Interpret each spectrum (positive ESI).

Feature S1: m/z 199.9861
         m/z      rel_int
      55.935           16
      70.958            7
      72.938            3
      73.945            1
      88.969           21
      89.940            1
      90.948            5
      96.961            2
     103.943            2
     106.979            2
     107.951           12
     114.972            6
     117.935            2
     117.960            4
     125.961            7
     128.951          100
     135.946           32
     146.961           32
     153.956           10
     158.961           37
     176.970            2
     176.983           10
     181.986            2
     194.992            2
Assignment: Likely inorganic or metal-containing ion. RT = 251 s

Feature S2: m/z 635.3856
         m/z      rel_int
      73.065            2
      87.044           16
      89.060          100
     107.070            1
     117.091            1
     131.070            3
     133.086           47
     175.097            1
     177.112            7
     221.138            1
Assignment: Likely HO-PEG14-OH, OCCOCCOCCOCCOCCOCCOCCOCCOCCOCCOCCOCCOCCOCCO (C28H58O15, [M+H]+). Likely class: Organooxygen compounds. RT = 248 s.
Ranked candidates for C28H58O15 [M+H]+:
HO-PEG14-OH, OCCOCCOCCOCCOCCOCCOCCOCCOCCOCCOCCOCCOCCOCCO: 83%
none of these: 17%
Peaks:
177.112 C8H17O4+ from *CCOCCOCCOCCO
133.086 C6H13O3+ from *CCOCCOCCO
89.060 C4H9O2+ from *CCOCCO
87.044 C4H7O2+

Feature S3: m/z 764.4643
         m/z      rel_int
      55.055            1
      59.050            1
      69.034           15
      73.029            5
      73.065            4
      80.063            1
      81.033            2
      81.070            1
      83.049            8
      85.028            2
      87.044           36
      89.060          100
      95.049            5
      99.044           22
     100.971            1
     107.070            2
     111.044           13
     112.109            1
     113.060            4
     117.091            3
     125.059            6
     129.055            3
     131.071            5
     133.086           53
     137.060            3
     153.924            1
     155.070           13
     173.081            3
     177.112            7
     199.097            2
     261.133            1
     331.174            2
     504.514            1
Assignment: No confident match or formula. RT = 256 s

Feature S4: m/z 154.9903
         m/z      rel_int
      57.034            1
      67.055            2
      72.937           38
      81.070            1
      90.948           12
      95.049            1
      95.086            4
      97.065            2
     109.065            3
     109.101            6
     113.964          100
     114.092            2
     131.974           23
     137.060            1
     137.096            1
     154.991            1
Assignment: Likely inorganic or metal-containing ion. RT = 235 s

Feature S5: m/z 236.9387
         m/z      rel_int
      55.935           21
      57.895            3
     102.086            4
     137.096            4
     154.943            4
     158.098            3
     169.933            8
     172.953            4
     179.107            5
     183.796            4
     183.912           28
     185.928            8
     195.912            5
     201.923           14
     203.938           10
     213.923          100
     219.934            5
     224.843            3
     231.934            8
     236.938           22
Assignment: Likely inorganic or metal-containing ion. RT = 239 s

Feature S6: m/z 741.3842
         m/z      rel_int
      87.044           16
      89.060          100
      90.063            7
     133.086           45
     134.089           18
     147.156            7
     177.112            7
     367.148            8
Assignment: Tentative formulas, best first: C34H62O15P+ (73% of fragment height); C41H57O12+ (73% of fragment height); C39H58NaO12+ (73% of fragment height). RT = 256 s

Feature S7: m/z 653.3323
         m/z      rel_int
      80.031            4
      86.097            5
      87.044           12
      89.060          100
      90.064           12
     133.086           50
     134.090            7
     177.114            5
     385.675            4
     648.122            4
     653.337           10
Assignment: Unassigned. RT = 239 s

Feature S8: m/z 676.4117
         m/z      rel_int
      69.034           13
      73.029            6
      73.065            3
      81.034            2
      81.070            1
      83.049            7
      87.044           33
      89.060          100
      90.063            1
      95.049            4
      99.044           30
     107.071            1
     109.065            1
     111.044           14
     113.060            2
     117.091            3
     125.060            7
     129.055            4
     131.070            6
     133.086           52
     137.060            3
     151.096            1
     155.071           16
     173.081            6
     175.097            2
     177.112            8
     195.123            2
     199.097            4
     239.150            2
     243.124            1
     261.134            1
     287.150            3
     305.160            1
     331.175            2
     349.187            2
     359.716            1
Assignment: Tentative composition C30H62NO15+. RT = 239 s.
Ranked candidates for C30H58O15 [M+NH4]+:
CCOCCOCCOCCOCCOCCOC1COC2C(OCCOCCOCCOCCOCCOCCO)COC12 (in silico): 12%
none of these: 88%
Peaks:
199.097 C10H15O4+
177.112 C8H17O4+
173.081 C8H13O4+
155.071 C8H11O3+
133.086 C6H13O3+
131.070 C6H11O3+
129.055 C6H9O3+
125.060 C7H9O2+
111.044 C6H7O2+
99.044 C5H7O2+
95.049 C6H7O+
89.060 C4H9O2+
87.044 C4H7O2+
83.049 C5H7O+
73.029 C3H5O2+
69.034 C4H5O+

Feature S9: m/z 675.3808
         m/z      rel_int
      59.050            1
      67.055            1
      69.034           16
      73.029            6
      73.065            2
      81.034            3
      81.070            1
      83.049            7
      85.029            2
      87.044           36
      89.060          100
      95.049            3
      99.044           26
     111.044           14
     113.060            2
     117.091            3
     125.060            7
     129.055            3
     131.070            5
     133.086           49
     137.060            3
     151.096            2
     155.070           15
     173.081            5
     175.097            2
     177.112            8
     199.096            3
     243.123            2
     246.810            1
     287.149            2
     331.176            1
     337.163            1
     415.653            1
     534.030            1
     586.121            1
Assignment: Tentative composition C30H59O16+. RT = 248 s.
Peaks:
177.112 C8H17O4+
173.081 C8H13O4+
155.070 C8H11O3+
133.086 C6H13O3+
131.070 C6H11O3+
125.060 C7H9O2+
111.044 C6H7O2+
99.044 C5H7O2+
89.060 C4H9O2+
87.044 C4H7O2+
83.049 C5H7O+
73.029 C3H5O2+
69.034 C4H5O+

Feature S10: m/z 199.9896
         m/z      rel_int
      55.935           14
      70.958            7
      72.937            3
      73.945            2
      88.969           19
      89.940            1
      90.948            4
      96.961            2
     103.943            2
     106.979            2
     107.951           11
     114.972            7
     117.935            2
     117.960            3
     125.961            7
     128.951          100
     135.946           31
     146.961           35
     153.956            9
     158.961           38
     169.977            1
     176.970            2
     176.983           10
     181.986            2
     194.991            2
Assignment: Likely inorganic or metal-containing ion. RT = 243 s

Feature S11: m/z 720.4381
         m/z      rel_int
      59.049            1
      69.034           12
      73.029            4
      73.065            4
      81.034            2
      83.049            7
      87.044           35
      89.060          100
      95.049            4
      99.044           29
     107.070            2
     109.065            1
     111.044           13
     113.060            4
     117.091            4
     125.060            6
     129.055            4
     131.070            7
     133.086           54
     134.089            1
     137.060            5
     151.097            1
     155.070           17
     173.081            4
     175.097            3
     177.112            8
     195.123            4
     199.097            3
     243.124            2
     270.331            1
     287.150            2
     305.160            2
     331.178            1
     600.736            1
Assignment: Tentative formulas, best first: C32H66NO16+ (100% of fragment height). RT = 247 s

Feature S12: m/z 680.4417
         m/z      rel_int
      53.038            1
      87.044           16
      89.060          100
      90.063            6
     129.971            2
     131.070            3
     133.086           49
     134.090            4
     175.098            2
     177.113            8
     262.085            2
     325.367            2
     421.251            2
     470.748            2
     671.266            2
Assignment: Ion C30H66NO15+, likely [M+NH4]+ of C30H62O15; structure open. Likely class: Organooxygen compounds. RT = 255 s.
Ranked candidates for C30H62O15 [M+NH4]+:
CCOCCOCCOCCOCCOCCOCCOCCOCCOCCOCCOCCOCCOCCOCCO: 43%
OCCOCCOCCOCCOCCOCCOCCCCOCCOCCOCCOCCOCCOCCOCCO: 17%
none of these: 40%
Peaks:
177.113 C8H17O4+
133.086 C6H13O3+
89.060 C4H9O2+
87.044 C4H7O2+

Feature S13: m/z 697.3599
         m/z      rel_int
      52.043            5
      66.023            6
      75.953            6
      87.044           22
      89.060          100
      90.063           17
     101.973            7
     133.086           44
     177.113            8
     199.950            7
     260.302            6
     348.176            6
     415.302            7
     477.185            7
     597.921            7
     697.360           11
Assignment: Ion C30H58NaO16+, likely [M+Na]+ of C30H58O16; structure open. This ion alone may not settle the call. RT = 247 s.
Peaks:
697.360 precursor
415.302 C21H44NaO6+
177.113 C8H17O4+
133.086 C6H13O3+
89.060 C4H9O2+
87.044 C4H7O2+

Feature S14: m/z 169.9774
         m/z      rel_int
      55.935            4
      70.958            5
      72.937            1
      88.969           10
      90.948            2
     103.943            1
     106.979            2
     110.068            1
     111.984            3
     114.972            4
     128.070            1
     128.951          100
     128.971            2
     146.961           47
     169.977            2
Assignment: Likely inorganic or metal-containing ion. RT = 237 s

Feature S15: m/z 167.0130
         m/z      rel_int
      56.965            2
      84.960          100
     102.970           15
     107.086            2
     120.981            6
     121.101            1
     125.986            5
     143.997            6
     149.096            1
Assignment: Reads as calcium adduct ion (CaC5H7N2O2+). RT = 241 s

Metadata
Organism: Mus musculus
Instrument: Q Exactive
Study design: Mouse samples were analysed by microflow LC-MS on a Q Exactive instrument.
Preparation in this study: Microflow LC on a Q Exactive.
Sample: method: microflow LC, Q Exactive
Data set: 07192021 samples QE data
Accession: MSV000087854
